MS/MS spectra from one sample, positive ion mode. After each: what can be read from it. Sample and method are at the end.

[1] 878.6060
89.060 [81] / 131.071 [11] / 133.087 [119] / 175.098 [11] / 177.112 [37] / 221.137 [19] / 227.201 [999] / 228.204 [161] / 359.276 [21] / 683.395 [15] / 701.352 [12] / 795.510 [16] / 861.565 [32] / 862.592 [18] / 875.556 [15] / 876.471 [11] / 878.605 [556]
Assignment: Likely CCCCCCCCCCCC(=O)OCCOCCOCCOCCOCCOCCOCCOCCOCCOCCOCCOCCOCCOCCOCCO or a close isomer (C42H84O17, [M+NH4]+). Class: Fatty Acyls. Confidence 0.75. It comes off at 6.2 min.
Candidates for C42H84O17 [M+NH4]+, with the chance of each: CCCCCCCCCCCC(=O)OCCOCCOCCOCCOCCOCCOCCOCCOCCOCCOCCOCCOCCOCCOCCO, p=75%; none of these, p=25%
Peaks: 89.060: C4H9O2+; 227.201: C14H27O2+; 878.605: C42H88NO17+ (precursor)

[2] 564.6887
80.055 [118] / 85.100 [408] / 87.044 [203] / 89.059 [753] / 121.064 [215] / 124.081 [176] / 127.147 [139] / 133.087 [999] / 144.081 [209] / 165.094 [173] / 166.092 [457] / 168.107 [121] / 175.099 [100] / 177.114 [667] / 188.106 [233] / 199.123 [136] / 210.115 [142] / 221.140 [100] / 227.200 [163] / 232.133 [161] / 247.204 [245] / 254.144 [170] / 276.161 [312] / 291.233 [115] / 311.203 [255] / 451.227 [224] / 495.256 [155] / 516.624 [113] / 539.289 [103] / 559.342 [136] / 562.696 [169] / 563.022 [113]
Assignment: By mass alone: 144.081 C10H10N+, 133.087 C6H13O3+, 127.147 C9H19+, 89.059 C4H9O2+, 87.044 C4H7O2+, 85.100 C6H13+. Commonly read as 133.087 (polyethylene glycol unit), 89.059 (polyethylene glycol unit), though other structures fit. No confident formula. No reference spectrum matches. It comes off at 6.2 min.

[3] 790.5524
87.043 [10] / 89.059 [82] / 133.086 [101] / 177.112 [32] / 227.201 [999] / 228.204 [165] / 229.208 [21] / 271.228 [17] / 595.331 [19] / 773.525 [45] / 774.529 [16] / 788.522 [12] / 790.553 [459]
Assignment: Likely CCCCCCCCCCCC(=O)OCCOCCOCCOCCOCCOCCOCCOCCOCCOCCOCCOCCOCCO or a close isomer (C38H76O15, [M+NH4]+). Class: Fatty Acyls. Confidence 0.74. It comes off at 6.2 min.
Candidates for C38H76O15 [M+NH4]+, with the chance of each: CCCCCCCCCCCC(=O)OCCOCCOCCOCCOCCOCCOCCOCCOCCOCCOCCOCCOCCO, p=74%; none of these, p=26%
Peaks: 89.059: C4H9O2+; 133.086: C6H13O3+; 227.201: C14H27O2+; 773.525: C38H77O15+ (loss of NH3); 790.553: C38H80NO15+ (precursor)

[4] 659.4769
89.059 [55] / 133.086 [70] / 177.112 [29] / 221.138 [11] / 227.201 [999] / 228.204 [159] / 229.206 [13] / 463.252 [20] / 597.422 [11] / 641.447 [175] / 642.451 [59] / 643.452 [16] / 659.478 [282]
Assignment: By mass alone: 133.086 C6H13O3+, 89.059 C4H9O2+. No confident formula. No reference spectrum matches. It comes off at 6.2 min.

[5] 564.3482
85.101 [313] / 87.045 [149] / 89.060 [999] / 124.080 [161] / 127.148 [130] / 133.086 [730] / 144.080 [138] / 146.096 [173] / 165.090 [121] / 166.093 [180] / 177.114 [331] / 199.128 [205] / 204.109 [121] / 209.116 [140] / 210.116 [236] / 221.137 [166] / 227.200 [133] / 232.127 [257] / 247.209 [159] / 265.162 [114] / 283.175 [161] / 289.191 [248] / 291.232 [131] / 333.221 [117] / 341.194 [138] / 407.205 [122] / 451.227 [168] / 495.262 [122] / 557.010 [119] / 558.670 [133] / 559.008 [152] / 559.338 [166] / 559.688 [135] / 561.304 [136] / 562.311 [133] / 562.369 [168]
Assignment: By mass alone: 146.096 C10H12N+, 133.086 C6H13O3+, 127.148 C9H19+, 89.060 C4H9O2+, 87.045 C4H7O2+, 85.101 C6H13+. Commonly read as 133.086 (polyethylene glycol unit), 89.060 (polyethylene glycol unit), though other structures fit. No confident formula. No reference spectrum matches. It comes off at 6.2 min.

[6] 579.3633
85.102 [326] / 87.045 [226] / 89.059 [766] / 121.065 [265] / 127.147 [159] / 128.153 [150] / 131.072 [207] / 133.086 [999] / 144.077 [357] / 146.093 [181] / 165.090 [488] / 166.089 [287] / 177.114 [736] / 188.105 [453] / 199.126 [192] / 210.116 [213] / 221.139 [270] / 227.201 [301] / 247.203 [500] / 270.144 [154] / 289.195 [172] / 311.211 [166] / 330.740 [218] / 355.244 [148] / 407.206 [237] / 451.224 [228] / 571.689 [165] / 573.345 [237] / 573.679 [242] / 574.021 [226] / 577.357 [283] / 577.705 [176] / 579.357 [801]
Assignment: By mass alone: 133.086 C6H13O3+, 121.065 C8H9O+, 89.059 C4H9O2+, 87.045 C4H7O2+. Commonly read as 133.086 (polyethylene glycol unit), 89.059 (polyethylene glycol unit), though other structures fit. No confident formula. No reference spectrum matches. It comes off at 6.2 min.

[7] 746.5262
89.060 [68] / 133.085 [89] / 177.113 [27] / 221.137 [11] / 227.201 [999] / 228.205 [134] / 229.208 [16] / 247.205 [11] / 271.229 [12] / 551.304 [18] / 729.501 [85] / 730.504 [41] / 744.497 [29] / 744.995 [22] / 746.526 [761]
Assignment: Likely CCCCCCCCCCCC(=O)OCCOCCOCCOCCOCCOCCOCCOCCOCCOCCOCCOCCO or a close isomer (C36H72O14, [M+NH4]+). Class: Fatty Acyls. Confidence 0.72. It comes off at 6.2 min.
Candidates for C36H72O14 [M+NH4]+, with the chance of each: CCCCCCCCCCCC(=O)OCCOCCOCCOCCOCCOCCOCCOCCOCCOCCOCCOCCO, p=72%; none of these, p=28%
Peaks: 89.060: C4H9O2+; 133.085: C6H13O3+; 227.201: C14H27O2+; 729.501: C36H73O14+ (loss of NH3); 746.526: C36H76NO14+ (precursor)

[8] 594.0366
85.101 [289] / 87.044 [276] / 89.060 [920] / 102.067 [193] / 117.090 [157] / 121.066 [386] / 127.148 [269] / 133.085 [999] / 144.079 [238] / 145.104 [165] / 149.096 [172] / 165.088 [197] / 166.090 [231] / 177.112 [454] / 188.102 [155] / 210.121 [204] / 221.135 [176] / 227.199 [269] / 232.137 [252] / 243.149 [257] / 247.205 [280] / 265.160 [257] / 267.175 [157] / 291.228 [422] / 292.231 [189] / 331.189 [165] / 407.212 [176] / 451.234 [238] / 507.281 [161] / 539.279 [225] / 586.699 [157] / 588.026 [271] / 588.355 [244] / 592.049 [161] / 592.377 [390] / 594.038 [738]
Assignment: By mass alone: 149.096 C10H13O+, 127.148 C9H19+, 89.060 C4H9O2+, 87.044 C4H7O2+, 85.101 C6H13+. Commonly read as 89.060 (polyethylene glycol unit), though other structures fit. No confident formula. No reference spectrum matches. It comes off at 6.2 min.

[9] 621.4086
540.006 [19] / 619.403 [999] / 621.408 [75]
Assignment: Tentative composition C30H60NaO11+. What was isolated is the M+2 isotope of that ion. Confidence 0.67. It comes off at 6.3 min.

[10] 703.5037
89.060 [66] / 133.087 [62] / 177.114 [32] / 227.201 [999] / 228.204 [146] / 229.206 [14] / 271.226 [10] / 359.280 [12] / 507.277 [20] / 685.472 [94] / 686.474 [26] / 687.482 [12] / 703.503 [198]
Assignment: C34H72NO13+; most likely C34H68O13 as [M+NH4]+. No structure assigned. What was isolated is the M+1 isotope of that ion. Confidence 0.72. It comes off at 6.2 min.

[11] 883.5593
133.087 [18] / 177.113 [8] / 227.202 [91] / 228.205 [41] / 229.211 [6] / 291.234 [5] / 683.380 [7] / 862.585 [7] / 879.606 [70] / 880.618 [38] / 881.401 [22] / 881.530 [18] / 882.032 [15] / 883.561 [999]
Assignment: Tentative composition C42H84NaO17+. It comes off at 6.2 min.

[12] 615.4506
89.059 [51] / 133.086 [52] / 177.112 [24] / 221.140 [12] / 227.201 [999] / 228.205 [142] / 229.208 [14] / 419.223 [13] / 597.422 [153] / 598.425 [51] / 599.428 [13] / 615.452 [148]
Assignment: By mass alone: 133.086 C6H13O3+, 89.059 C4H9O2+. No confident formula. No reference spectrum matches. It comes off at 6.2 min.

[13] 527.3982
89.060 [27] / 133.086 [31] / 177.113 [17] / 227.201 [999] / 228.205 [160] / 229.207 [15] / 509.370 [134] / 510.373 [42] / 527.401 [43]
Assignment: Tentative composition C26H56NO9+. What was isolated is the M+1 isotope of that ion. Confidence 0.58. It comes off at 6.3 min.

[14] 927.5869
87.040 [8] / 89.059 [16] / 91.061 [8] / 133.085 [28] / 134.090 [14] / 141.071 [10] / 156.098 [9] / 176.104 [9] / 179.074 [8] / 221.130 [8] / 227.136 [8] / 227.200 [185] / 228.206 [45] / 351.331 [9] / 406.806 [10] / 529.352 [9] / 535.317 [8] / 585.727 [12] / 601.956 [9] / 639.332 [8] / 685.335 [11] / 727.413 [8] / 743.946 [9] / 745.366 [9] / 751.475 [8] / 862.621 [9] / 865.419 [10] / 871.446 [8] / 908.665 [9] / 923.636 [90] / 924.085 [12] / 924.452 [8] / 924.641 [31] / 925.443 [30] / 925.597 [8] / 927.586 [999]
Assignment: Tentatively CCCCCCCCCCCC(=O)OCCOCCOCCOCCOCCOCCOCCOCCOCCOCCOCCOCCOCCOCCOCCOCCO or a related isomer (C44H88O18, [M+Na]+). This scan alone may not settle the call. Confidence 0.58. It comes off at 6.2 min.
Candidates for C44H88O18 [M+Na]+, with the chance of each: CCCCCCCCCCCC(=O)OCCOCCOCCOCCOCCOCCOCCOCCOCCOCCOCCOCCOCCOCCOCCOCCO, p=58%; none of these, p=42%
Peaks: 89.059: C4H9O2+; 133.085: C6H13O3+; 141.071: C11H9+; 227.200: C14H27O2+; 927.586: C44H88NaO18+ (precursor)

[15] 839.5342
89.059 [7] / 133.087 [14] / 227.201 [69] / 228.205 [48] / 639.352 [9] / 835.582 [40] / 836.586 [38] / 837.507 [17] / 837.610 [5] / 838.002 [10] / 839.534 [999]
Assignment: Tentatively CCCCCCCCCCCC(=O)OCCOCCOCCOCCOCCOCCOCCOCCOCCOCCOCCOCCOCCOCCO or a related isomer (C40H80O16, [M+Na]+). It comes off at 6.2 min.

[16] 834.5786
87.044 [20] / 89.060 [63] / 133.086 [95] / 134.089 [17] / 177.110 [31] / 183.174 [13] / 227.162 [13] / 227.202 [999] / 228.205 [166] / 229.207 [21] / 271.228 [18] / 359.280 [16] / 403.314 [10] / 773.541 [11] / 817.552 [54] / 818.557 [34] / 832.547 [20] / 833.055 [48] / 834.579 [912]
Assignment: By mass alone: 133.086 C6H13O3+, 89.060 C4H9O2+. No confident formula. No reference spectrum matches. It comes off at 6.2 min.

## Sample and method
Species: Homo sapiens
MS platform: maXis
Study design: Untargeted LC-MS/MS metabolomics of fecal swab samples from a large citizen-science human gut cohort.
Material: feces
Clinical group: unhealthy (not otherwise specified)
Extract: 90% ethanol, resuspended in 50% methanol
Data set: AmericanGut3K dataset
Keywords: Fecal
